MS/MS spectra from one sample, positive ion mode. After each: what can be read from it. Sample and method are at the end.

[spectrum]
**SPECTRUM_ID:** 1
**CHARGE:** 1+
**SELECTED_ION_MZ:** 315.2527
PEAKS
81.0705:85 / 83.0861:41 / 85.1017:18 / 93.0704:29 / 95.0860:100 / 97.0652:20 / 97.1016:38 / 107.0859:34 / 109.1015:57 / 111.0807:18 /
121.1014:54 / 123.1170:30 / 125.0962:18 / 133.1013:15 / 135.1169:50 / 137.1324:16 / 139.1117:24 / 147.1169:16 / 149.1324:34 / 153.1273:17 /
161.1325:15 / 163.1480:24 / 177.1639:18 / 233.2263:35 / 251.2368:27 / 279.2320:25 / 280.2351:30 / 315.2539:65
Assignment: [M+H]+ of C18H34O4; a weak lead is Octadecanedioic acid, O=C(O)CCCCCCCCCCCCCCCCC(=O)O or something close to it. Confidence 0.58. Retention 10.4 min.
Structure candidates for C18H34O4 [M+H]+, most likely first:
  0.58 Octadecanedioic acid, O=C(O)CCCCCCCCCCCCCCCCC(=O)O
  0.42 not listed
Peaks:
  315.2539 C18H35O4+ precursor
  279.2320 C18H31O2+ loss of 2 H2O
  251.2368 C17H31O+ loss of CH2O2 + H2O
  233.2263 C17H29+ loss of CH6O4
  163.1480 C12H19+
  161.1325 C12H17+
  153.1273 C10H17O+
  149.1324 C11H17+
  147.1169 C11H15+
  139.1117 C9H15O+
  137.1324 C10H17+
  135.1169 C10H15+
  125.0962 C8H13O+
  123.1170 C9H15+
  111.0807 C7H11O+
  109.1015 C8H13+
  107.0859 C8H11+
  97.1016 C7H13+
  97.0652 C6H9O+
  95.0860 C7H11+
  93.0704 C7H9+
  85.1017 C6H13+
  83.0861 C6H11+
  81.0705 C6H9+

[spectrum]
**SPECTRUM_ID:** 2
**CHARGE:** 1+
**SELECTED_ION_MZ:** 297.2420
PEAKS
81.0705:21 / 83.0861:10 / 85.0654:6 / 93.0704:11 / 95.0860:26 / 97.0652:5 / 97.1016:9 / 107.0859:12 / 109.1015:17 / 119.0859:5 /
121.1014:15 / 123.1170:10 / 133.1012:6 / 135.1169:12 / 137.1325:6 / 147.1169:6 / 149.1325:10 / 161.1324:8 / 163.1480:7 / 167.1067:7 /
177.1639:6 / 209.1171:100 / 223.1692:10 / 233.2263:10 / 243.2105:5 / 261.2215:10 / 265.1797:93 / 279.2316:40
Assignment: Ion formula C18H33O3+; adduct and structure open. Retention 10.4 min.

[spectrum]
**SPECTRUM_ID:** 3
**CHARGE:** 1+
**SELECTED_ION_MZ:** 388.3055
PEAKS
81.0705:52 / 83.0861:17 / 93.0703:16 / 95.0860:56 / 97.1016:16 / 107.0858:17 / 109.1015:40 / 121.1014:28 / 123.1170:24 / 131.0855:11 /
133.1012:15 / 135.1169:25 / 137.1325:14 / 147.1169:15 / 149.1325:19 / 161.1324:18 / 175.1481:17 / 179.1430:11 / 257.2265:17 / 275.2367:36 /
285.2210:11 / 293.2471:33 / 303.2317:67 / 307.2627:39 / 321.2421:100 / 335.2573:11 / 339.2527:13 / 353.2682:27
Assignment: Ion C21H42NO5+, likely [M+NH4]+ of C21H38O5; structure open. Confidence 0.99. Retention 10.4 min.
Peaks:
  303.2317 C20H31O2+ loss of CH11NO3
  275.2367 C19H31O+
  257.2265 C19H29+
  179.1430 C12H19O+
  175.1481 C13H19+
  161.1324 C12H17+
  149.1325 C11H17+
  147.1169 C11H15+
  137.1325 C10H17+
  135.1169 C10H15+
  131.0855 C10H11+
  123.1170 C9H15+
  109.1015 C8H13+
  107.0858 C8H11+
  97.1016 C7H13+
  95.0860 C7H11+
  93.0703 C7H9+
  83.0861 C6H11+
  81.0705 C6H9+

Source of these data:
Source given for the study: environmental samples
Instrument: Q Exactive
Study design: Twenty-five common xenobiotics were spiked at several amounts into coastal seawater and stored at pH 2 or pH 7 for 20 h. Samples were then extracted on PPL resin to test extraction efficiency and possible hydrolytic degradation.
Sample: material: seawater extracted on PPL resin; storage ph: 7; treatment: xenobiotic mix spike; time: 20 h; setting: coastal seawater pier; dose: 100 ng
Study: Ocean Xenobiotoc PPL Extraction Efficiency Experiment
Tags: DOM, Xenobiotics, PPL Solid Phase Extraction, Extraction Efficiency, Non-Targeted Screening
